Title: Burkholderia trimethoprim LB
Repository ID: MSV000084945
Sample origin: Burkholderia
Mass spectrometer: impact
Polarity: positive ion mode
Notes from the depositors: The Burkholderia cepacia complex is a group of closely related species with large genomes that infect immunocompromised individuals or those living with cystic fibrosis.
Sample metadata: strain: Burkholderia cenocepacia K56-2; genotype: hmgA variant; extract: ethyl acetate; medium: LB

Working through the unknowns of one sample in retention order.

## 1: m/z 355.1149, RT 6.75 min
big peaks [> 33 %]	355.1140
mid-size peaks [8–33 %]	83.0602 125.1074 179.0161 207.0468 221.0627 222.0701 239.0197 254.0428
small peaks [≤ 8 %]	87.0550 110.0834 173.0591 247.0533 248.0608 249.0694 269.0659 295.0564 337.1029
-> Likely calcium adduct ion: CaC18H23N2OS+. Estimated probability 0.67.

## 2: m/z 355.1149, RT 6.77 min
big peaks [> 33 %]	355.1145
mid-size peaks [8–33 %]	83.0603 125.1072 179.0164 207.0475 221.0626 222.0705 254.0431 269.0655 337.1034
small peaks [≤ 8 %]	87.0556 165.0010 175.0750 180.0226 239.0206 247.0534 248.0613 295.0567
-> Likely calcium adduct ion: CaC18H23N2OS+. Estimated probability 0.67.

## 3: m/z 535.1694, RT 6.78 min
big peaks [> 33 %]	245.0301 291.1449 535.1685 [C24H31N4O6S2+ precursor]
mid-size peaks [8–33 %]	123.0666 [C5H7N4+] 183.0480 197.0274 230.0063 292.1484
small peaks [≤ 8 %]	198.0341 199.0237 211.0416 [C10H11O3S+] 214.9826 [C8H7O3S2+] 246.0333 261.0075 261.0977 275.1153
-> Ion formula probably C24H31N4O6S2+. Another ion of the same compound would help confirm this. Estimated probability 0.51.

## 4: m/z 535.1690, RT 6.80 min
big peaks [> 33 %]	245.0306 291.1455 535.1688 [C24H31N4O6S2+ precursor]
mid-size peaks [8–33 %]	123.0665 [C5H7N4+] 183.0474 [C9H11O2S+] 197.0264 [C9H9O3S+] 230.0071 261.0072 292.1483
small peaks [≤ 8 %]	198.0345 199.0244 211.9958 214.9824 [C8H7O3S2+] 246.0351 247.0270 261.0998 275.1161 533.1536
-> Ion formula probably C24H31N4O6S2+. Another ion of the same compound would help confirm this. Estimated probability 0.61.

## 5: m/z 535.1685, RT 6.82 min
big peaks [> 33 %]	245.0309 291.1451 535.1688 [C24H31N4O6S2+ precursor]
mid-size peaks [8–33 %]	183.0473 [C9H11O2S+] 197.0268 [C9H9O3S+] 198.0333 199.0243 230.0068 246.0324 261.0078 292.1487
small peaks [≤ 8 %]	123.0665 [C5H7N4+] 211.0463 211.9961 [C3H6N3O6S+] 214.9829 [C8H7O3S2+] 227.0202 262.0099 533.1529
-> Ion formula probably C24H31N4O6S2+. Another ion of the same compound would help confirm this. Estimated probability 0.62.

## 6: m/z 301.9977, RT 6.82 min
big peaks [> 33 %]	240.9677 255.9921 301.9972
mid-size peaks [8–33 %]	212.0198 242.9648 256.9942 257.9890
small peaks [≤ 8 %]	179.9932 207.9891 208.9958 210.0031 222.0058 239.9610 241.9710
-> Reads as metal adduct ion. Estimated probability 0.57.

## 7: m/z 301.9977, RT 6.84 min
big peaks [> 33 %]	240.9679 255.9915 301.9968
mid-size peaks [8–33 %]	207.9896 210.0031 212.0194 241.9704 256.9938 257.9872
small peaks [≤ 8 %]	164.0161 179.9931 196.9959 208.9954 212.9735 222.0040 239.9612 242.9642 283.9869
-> Reads as metal adduct ion. Estimated probability 0.57.

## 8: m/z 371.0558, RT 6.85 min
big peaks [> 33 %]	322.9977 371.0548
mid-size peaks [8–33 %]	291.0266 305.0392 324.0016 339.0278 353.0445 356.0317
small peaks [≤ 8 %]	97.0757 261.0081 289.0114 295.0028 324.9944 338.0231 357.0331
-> Neutral losses: H2O to 353.0445, CH4O to 339.0278. Fragments with one fitting formula: 97.0757 C5H9N2+.

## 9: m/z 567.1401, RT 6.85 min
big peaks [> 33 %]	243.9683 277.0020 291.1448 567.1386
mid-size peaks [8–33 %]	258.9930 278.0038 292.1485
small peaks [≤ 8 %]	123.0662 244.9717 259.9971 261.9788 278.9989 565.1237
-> Ranked ion formulas (unconfirmed): C23H27N4O11S+ (100% of fragment height). Fragments with one fitting formula: 123.0662 C5H7N4+.

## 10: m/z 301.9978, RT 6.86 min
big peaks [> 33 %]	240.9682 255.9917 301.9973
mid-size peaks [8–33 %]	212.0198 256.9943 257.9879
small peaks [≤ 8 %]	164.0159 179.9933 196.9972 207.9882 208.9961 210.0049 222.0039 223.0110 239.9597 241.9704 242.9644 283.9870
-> Reads as metal adduct ion. Estimated probability 0.57.

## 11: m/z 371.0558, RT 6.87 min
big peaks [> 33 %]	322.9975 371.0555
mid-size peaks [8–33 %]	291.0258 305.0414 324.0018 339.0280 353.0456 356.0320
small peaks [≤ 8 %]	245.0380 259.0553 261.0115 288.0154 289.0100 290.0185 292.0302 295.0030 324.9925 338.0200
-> Neutral losses: H2O to 353.0456, CH4O to 339.0280.

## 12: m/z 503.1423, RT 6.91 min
big peaks [> 33 %]	291.1453 [C14H19N4O3+] 503.1412 [C23H27N4O5S2+ precursor]
mid-size peaks [8–33 %]	123.0667 [C5H7N4+] 181.0854 [C10H13O3+] 215.0194 261.0980 317.0533 441.1223 [C21H21N4O5S+] 475.1467 [C22H27N4O4S2+]
small peaks [≤ 8 %]	181.0317 [C9H9O2S+] 292.1464 303.1457 [C15H19N4O3+] 427.0947 445.0986 [C20H21N4O4S2+] 455.0862 473.0967 485.1326 501.1260
-> Likely formula C23H26N4O5S2 ([M+H]+, ion C23H27N4O5S2+). Estimated probability 0.71.

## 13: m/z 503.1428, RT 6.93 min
big peaks [> 33 %]	291.1460 [C16H21NO4+•] 503.1419 [C23H27N4O5S2+ precursor]
mid-size peaks [8–33 %]	123.0664 [C5H7N4+] 181.0857 [C10H13O3+] 215.0185 [C9H11O2S2+] 317.0533 485.1312 [C23H25N4O4S2+]
small peaks [≤ 8 %]	181.0303 261.0996 413.1281 [C20H21N4O4S+] 437.1285 [C22H21N4O4S+] 454.1305 455.0830 [C21H19N4O4S2+] 501.1267
-> Ion formula probably C23H27N4O5S2+. A better scan would help confirm this. Estimated probability 0.73.

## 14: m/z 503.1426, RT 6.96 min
big peaks [> 33 %]	291.1447 [C14H19N4O3+] 503.1405 [C23H27N4O5S2+ precursor]
mid-size peaks [8–33 %]	317.0518 454.1284 [C22H22N4O5S+•] 485.1328 501.1264
small peaks [≤ 8 %]	181.0855 [C10H13O3+] 215.0194 359.1342 393.1570 413.1280 [C20H21N4O4S+] 427.0902 437.1283 [C22H21N4O4S+] 441.1220 [C21H21N4O5S+] 455.1359 [C22H23N4O5S+]
-> Ion formula probably C23H27N4O5S2+. A better scan would help confirm this. Estimated probability 0.72.

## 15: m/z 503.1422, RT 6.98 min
big peaks [> 33 %]	503.1416 [C23H27N4O5S2+ precursor]
mid-size peaks [8–33 %]	215.0187 291.1445 [C14H19N4O3+] 317.0518 454.1301 [C22H22N4O5S+•] 455.1313 501.1264
small peaks [≤ 8 %]	181.0859 [C10H13O3+] 393.1549 [C21H21N4O4+] 426.1352 485.1313 [C23H25N4O4S2+]
-> Ion formula probably C23H27N4O5S2+. A better scan would help confirm this. Estimated probability 0.72.
